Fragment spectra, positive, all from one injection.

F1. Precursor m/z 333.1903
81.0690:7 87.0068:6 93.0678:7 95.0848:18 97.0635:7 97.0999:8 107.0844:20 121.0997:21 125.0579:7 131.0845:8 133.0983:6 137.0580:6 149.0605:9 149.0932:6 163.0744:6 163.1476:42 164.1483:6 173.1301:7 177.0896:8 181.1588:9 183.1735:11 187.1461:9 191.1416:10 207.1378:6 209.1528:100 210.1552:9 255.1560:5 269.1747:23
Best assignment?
C16H29O7+; most likely C16H28O7 as [M+H]+. No structure assigned. Eluted at 4.3 min.

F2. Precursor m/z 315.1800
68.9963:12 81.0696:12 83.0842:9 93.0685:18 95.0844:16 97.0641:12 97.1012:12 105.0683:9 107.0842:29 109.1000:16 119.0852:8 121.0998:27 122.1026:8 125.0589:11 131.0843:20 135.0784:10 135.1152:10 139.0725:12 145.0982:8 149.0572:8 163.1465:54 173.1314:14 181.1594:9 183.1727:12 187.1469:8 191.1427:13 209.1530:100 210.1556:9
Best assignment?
C16H27O6+; most likely C16H26O6 as [M+H]+. No structure assigned. Eluted at 4.3 min.
Fragment ions: 68.9963: C3HO2+; 81.0696: C6H9+; 83.0842: C6H11+; 93.0685: C7H9+; 95.0844: C7H11+; 97.0641: C6H9O+; 97.1012: C7H13+; 105.0683: C8H9+; 107.0842: C8H11+; 109.1000: C8H13+; 119.0852: C9H11+ loss of C7H16O6; 121.0998: C9H13+ loss of C7H14O6; 125.0589: C7H9O2+ loss of C9H18O4; 131.0843: C10H11+ loss of C6H16O6; 135.0784: C9H11O+ loss of C7H16O5; 135.1152: C10H15+ loss of C6H12O6; 163.1465: C12H19+ loss of C4H8O6; 173.1314: C13H17+ loss of C3H10O6; 183.1727: C12H23O+ loss of C4H4O5; 187.1469: C14H19+ loss of C2H8O6

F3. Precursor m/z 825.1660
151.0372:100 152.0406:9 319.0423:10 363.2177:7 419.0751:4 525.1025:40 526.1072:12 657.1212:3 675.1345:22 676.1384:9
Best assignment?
Tentative composition C42H33O18+. Eluted at 4.0 min.
Fragment ions: 151.0372: C8H7O3+; 319.0423: C15H11O8+
Candidates for C42H32O18 [M+H]+, with the chance of each: Diazaphilonic acid, Cc1cc(O)cc(O)c1C(=O)OC1(C)C(=O)C=C2C=C(C3C4=C(CC(C(=O)O)C3C(=O)O)OC=C3C(=O)C(C)(OC(=O)c5c(C)cc(O)cc5O)C(=O)C=C34)OC=C2C1=O, p=43%; Cc1cc(O)cc(O)c1C(=O)OC1(C)C(=O)C=C2C=C(C3C4=C(CC(C(=O)O)C3C(=O)O)OC=C3C(=O)C(C)(OC(=O)c5cc(O)cc(O)c5C)C(=O)C=C34)OC=C2C1=O, p=12%; other, p=45%

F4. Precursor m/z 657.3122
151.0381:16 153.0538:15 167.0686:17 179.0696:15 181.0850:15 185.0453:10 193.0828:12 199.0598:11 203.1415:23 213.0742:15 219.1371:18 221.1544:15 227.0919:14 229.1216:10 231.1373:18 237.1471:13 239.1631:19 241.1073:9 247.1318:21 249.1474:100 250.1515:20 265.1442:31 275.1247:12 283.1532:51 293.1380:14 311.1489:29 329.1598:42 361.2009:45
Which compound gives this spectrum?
Small ions: 153.0538 C8H9O3+. Eluted at 4.3 min.

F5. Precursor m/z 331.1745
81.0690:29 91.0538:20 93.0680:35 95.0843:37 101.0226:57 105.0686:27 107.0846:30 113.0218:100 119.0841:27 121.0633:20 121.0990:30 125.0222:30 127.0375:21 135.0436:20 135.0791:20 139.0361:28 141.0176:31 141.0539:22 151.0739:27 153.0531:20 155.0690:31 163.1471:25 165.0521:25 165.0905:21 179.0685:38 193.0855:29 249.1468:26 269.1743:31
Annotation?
Tentative composition C16H27O7+. Eluted at 4.4 min.
Fragment ions: 81.0690: C6H9+; 91.0538: C7H7+; 93.0680: C7H9+; 95.0843: C7H11+; 101.0226: C4H5O3+; 105.0686: C8H9+; 107.0846: C8H11+; 113.0218: C5H5O3+; 119.0841: C9H11+; 121.0633: C8H9O+; 125.0222: C6H5O3+; 127.0375: C6H7O3+; 135.0436: C8H7O2+ loss of C8H20O5; 135.0791: C9H11O+ loss of C7H16O6; 141.0176: C6H5O4+ loss of C10H22O3; 141.0539: C7H9O3+ loss of C9H18O4; 151.0739: C9H11O2+ loss of C7H16O5; 153.0531: C8H9O3+ loss of C8H18O4; 155.0690: C8H11O3+ loss of C8H16O4; 163.1471: C12H19+ loss of C4H8O7; 165.0521: C9H9O3+ loss of C7H18O4; 179.0685: C10H11O3+ loss of C6H16O4; 249.1468: C15H21O3+ loss of CH6O4

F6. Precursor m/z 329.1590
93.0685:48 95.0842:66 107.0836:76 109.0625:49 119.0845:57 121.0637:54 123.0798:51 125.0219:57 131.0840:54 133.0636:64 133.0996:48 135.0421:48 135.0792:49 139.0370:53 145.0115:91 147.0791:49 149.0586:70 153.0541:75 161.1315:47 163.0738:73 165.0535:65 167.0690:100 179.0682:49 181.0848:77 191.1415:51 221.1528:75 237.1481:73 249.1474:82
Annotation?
C16H25O7+; most likely C16H24O7 as [M+H]+. No structure assigned. Eluted at 4.2 min.
Fragment ions: 93.0685: C7H9+; 95.0842: C7H11+; 107.0836: C8H11+; 119.0845: C9H11+; 121.0637: C8H9O+; 125.0219: C6H5O3+; 131.0840: C10H11+ loss of C6H14O7; 133.0636: C9H9O+ loss of C7H16O6; 133.0996: C10H13+ loss of C6H12O7; 135.0421: C8H7O2+ loss of C8H18O5; 135.0792: C9H11O+ loss of C7H14O6; 139.0370: C7H7O3+ loss of C9H18O4; 145.0115: C5H5O5+ loss of C11H20O2; 147.0791: C10H11O+ loss of C6H14O6; 149.0586: C9H9O2+ loss of C7H16O5; 153.0541: C8H9O3+ loss of C8H16O4; 161.1315: C12H17+ loss of C4H8O7; 163.0738: C10H11O2+ loss of C6H14O5; 165.0535: C9H9O3+ loss of C7H16O4; 167.0690: C9H11O3+ loss of C7H14O4; 179.0682: C10H11O3+ loss of C6H14O4; 181.0848: C10H13O3+ loss of C6H12O4; 191.1415: C13H19O+ loss of C3H6O6
Candidates for C16H24O7 [M+H]+, with the chance of each: 2-hydroxytrideca-4,11-diene-1,2,3-tricarboxylic acid, CC=CCCCCCC=CC(C(=O)O)C(O)(CC(=O)O)C(=O)O, p=7%; 4-dec-9-enyl-3-hydroxy-5-oxooxolane-2,3-dicarboxylic acid, C=CCCCCCCCCC1C(=O)OC(C(=O)O)C1(O)C(=O)O, p=5%; other, p=88%

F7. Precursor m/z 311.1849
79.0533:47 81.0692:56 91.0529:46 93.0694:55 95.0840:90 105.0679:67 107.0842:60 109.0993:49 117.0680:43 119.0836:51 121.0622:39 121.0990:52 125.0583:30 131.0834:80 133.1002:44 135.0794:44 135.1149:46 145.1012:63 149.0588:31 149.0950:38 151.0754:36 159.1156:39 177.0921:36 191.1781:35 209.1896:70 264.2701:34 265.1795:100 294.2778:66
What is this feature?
The ion is C17H27O5+. This ion alone may not settle the call. Eluted at 4.6 min.
Fragment ions: 79.0533: C6H7+; 81.0692: C6H9+; 91.0529: C7H7+; 93.0694: C7H9+; 95.0840: C7H11+; 107.0842: C8H11+; 109.0993: C8H13+; 117.0680: C9H9+ loss of C8H18O5; 119.0836: C9H11+ loss of C8H16O5; 125.0583: C7H9O2+ loss of C10H18O3; 131.0834: C10H11+ loss of C7H16O5; 133.1002: C10H13+ loss of C7H14O5; 135.0794: C9H11O+ loss of C8H16O4; 135.1149: C10H15+ loss of C7H12O5; 149.0588: C9H9O2+ loss of C8H18O3; 149.0950: C10H13O+ loss of C7H14O4; 159.1156: C12H15+ loss of C5H12O5; 191.1781: C14H23+ loss of C3H4O5

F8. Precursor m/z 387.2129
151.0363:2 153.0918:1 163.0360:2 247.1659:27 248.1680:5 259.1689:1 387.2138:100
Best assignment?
Unknown. Eluted at 4.1 min.

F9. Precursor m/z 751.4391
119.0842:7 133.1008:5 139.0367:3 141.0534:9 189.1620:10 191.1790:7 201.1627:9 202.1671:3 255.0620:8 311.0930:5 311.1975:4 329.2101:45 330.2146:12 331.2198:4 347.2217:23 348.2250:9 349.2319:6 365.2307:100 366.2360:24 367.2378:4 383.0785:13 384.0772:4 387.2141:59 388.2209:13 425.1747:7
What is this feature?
Small ions: 141.0534 C7H9O3+, 119.0842 C9H11+. Eluted at 4.1 min.

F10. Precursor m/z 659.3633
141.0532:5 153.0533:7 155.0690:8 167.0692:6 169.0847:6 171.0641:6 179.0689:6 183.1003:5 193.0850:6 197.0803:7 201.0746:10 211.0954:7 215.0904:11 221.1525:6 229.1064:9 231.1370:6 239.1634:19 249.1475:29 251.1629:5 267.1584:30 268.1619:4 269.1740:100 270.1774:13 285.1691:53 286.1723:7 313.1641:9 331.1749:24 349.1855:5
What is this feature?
Small ions: 169.0847 C9H13O3+, 167.0692 C9H11O3+, 155.0690 C8H11O3+, 153.0533 C8H9O3+. Eluted at 4.4 min.

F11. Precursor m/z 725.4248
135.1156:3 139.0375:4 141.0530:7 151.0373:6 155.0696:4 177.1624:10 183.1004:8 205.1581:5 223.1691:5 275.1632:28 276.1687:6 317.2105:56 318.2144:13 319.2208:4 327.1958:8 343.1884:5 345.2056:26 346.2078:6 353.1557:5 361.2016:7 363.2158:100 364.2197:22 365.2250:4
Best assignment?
Tentative composition C42H61O10+. This ion alone may not settle the call. Eluted at 4.1 min.

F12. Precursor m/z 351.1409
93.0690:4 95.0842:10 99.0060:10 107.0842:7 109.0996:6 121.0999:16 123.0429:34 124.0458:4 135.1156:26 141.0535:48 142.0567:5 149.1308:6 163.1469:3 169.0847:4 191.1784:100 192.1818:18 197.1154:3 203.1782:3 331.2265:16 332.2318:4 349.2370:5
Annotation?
Tentative composition C16H24NaO7+. Eluted at 4.3 min.
Fragment ions: 95.0842: C7H11+; 99.0060: C4H3O3+; 107.0842: C8H11+; 109.0996: C8H13+; 121.0999: C9H13+; 135.1156: C10H15+; 141.0535: C7H9O3+; 149.1308: C11H17+

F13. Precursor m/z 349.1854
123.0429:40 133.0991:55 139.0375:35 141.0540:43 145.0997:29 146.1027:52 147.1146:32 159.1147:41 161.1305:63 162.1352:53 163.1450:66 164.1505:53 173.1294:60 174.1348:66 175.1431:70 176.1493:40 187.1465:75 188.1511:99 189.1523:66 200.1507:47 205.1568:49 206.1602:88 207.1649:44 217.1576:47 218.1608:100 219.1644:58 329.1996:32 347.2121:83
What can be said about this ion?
Small ions: 161.1305 C12H17+, 159.1147 C12H15+, 145.0997 C11H13+, 141.0540 C7H9O3+, 139.0375 C7H7O3+. Eluted at 4.4 min.

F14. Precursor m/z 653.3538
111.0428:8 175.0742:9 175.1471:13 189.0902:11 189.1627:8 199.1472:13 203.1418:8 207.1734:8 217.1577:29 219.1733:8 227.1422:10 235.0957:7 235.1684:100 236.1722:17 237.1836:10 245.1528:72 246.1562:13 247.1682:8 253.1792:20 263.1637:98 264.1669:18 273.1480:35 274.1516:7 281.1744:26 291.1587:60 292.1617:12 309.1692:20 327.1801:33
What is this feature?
Small ions: 111.0428 C6H7O2+. Eluted at 4.3 min.

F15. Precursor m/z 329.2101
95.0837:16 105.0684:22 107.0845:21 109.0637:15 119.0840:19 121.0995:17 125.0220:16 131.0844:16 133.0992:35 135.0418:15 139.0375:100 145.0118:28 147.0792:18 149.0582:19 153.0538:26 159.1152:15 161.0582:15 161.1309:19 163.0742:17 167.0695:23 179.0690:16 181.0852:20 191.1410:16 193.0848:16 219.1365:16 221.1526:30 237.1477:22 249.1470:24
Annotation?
Small ions: 161.1309 C12H17+, 159.1152 C12H15+, 153.0538 C8H9O3+, 139.0375 C7H7O3+, 133.0992 C10H13+, 131.0844 C10H11+, 125.0220 C6H5O3+, 121.0995 C9H13+, 119.0840 C9H11+, 109.0637 C7H9O+, 107.0845 C8H11+, 105.0684 C8H9+. Eluted at 4.1 min.

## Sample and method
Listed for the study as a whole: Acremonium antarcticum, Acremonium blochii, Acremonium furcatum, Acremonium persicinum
Mass spectrometer: impact HD
Study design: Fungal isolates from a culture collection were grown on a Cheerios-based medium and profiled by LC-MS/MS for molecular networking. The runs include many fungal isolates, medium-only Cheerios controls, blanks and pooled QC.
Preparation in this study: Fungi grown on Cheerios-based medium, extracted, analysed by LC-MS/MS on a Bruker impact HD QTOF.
Sample: method: LC-MS/MS, Bruker impact HD; medium: Cheerios-based medium
Title: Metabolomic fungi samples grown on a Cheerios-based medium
